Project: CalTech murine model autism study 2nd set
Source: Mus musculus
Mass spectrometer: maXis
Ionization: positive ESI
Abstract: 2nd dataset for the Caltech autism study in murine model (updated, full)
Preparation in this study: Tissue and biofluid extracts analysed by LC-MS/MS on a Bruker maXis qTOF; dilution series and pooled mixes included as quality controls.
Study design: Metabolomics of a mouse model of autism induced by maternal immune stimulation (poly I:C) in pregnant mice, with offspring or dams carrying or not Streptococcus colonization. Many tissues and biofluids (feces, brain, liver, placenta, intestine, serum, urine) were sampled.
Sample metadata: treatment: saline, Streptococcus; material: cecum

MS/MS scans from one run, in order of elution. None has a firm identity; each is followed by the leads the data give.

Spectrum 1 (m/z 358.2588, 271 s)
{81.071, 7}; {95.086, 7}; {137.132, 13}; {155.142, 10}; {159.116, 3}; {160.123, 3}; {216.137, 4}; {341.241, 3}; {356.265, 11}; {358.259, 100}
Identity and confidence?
Tentative composition C19H36NO5+. This scan alone may not settle the call. (p = 0.79).
Peak formulas, by exact mass: 81.071: C6H9+; 95.086: C7H11+; 137.132: C10H17+; 155.142: C10H19O+; 159.116: C12H15+; 358.259: precursor

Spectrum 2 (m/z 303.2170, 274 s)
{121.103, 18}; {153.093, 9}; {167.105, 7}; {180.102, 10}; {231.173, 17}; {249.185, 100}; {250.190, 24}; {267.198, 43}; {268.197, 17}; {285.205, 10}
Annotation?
C16H31O5+; most likely C16H30O5 as [M+H]+. No structure assigned. (p = 0.84).
Peak formulas, by exact mass: 121.103: C9H13+; 249.185: C16H25O2+ loss of 3 H2O; 267.198: C16H27O3+ loss of 2 H2O; 285.205: C16H29O4+ loss of H2O

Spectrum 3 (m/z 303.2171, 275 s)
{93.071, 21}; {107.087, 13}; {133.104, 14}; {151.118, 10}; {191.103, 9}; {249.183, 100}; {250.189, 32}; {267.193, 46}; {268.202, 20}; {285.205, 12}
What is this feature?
Ion formula C16H31O5+; adduct and structure open. This scan alone may not settle the call.

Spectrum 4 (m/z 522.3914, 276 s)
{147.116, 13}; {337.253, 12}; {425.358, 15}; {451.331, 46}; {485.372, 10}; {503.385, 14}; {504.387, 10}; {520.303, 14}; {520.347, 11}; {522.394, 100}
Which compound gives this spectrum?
Tentative composition C29H52N3O5+.

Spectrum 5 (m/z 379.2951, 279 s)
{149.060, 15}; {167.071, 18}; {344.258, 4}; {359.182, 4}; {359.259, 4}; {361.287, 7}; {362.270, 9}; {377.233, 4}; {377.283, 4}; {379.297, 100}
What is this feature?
Tentative composition C22H39N2O3+. (p = 0.83).
Peak formulas, by exact mass: 149.060: C9H9O2+; 167.071: C9H11O3+; 344.258: C22H34NO2+ loss of H2O + NH3; 361.287: C22H37N2O2+ loss of H2O; 362.270: C22H36NO3+ loss of NH3; 379.297: precursor

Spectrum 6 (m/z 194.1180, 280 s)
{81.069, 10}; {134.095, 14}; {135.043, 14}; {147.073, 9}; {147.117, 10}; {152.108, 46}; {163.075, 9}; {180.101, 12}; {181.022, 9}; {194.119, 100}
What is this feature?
C11H16NO2+; most likely C11H15NO2 as [M+H]+. No structure assigned.

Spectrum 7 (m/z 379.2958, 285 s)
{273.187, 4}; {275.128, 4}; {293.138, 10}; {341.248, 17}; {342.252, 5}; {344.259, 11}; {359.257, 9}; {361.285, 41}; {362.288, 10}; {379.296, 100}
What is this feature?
C22H39N2O3+; most likely C22H38N2O3 as [M+H]+. No structure assigned.

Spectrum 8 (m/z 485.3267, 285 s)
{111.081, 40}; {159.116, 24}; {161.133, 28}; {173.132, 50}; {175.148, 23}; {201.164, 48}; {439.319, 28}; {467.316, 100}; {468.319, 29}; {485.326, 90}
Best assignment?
C30H45O5+; most likely C30H44O5 as [M+H]+. No structure assigned. Likely class: Prenol lipids. (p = 0.80).
Peak formulas, by exact mass: 111.081: C7H11O+; 161.133: C12H17+; 173.132: C13H17+; 175.148: C13H19+; 201.164: C15H21+; 439.319: C29H43O3+ loss of CH2O2; 467.316: C30H43O4+ loss of H2O; 485.326: precursor

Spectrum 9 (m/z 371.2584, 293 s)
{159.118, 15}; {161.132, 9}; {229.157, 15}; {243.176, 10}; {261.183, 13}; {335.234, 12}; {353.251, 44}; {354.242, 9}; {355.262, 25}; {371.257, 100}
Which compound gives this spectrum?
[M+H-2H2O]+ of C24H38O5; probably 3-Dehydrocholic acid, CC(CCC(=O)O)C1CCC2C3C(O)CC4CC(=O)CCC4(C)C3CC(O)C12C or a near isomer. Likely class: Steroids and steroid derivatives. (p = 0.80).
Peak formulas, by exact mass: 159.118: C12H15+; 161.132: C12H17+; 243.176: C17H23O+; 261.183: C17H25O2+; 353.251: C24H33O2+ loss of H2O; 371.257: precursor
Chance of each structure for C24H38O5 [M+H-2H2O]+: 3-Dehydrocholic acid, CC(CCC(=O)O)C1CCC2C3C(O)CC4CC(=O)CCC4(C)C3CC(O)C12C (36%); CC(CCC(=O)O)C1CCC2C3CCC4CC(O)CC(=O)C4(C)C3CC(O)C12C (7%); 3alpha,12beta-Dihydroxy-11-oxo-5beta-cholan-24-oic Acid, CC(CCC(=O)O)C1CCC2C3CCC4CC(O)CCC4(C)C3C(=O)C(O)C12C (5%); 6beta,12alpha-Dihydroxy-3-oxo-5beta-cholan-24-oic Acid, CC(CCC(=O)O)C1CCC2C3CC(O)C4CC(=O)CCC4(C)C3CC(O)C12C (4%); none of these (48%)

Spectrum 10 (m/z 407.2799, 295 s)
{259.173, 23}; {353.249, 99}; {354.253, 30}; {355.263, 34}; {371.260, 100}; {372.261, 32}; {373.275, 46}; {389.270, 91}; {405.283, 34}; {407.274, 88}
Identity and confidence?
Neutral losses: H2O to 389.270, 2 H2O to 371.260, 3 H2O to 353.249. Candidate ion formulas, none certain: C24H39O5+ (score 0.93, explains 50%). Assuming C24H39O5+: fragments: 389.270 C24H37O4+, 371.260 C24H35O3+, 353.249 C24H33O2+. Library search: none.

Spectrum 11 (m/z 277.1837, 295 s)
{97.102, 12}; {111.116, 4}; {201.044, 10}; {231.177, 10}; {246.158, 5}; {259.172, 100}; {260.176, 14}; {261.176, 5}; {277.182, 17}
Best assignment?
Neutral losses: H2O to 259.172. Candidate ion formulas, none certain: C14H29O3S+ (score 0.56, explains 37%). Top candidate: [M+H]+ of C14H28O3S. Assuming C14H29O3S+: assigned ions: 259.172 C14H27O2S+, 231.177 C13H27OS+, 97.102 C7H13+. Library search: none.

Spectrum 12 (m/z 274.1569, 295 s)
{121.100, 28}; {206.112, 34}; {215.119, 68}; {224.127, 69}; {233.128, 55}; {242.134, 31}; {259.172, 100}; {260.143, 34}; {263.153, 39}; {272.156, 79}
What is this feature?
Formula: undetermined. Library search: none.

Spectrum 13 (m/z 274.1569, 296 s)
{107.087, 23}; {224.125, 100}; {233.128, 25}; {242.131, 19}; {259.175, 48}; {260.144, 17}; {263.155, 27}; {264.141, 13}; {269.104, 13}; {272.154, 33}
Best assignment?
Neutral losses: CH4O to 242.131. Formula: undetermined. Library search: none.

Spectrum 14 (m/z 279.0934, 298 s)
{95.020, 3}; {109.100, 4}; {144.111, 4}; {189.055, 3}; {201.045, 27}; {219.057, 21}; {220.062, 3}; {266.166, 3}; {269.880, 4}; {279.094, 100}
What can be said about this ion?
Ion formula C18H16OP+; adduct and structure open.

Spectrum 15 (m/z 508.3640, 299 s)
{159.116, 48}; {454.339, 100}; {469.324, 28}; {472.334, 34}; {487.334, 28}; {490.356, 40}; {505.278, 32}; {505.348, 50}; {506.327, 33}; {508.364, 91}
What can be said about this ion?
Ion formula C29H50NO6+; adduct and structure open. This scan alone may not settle the call.
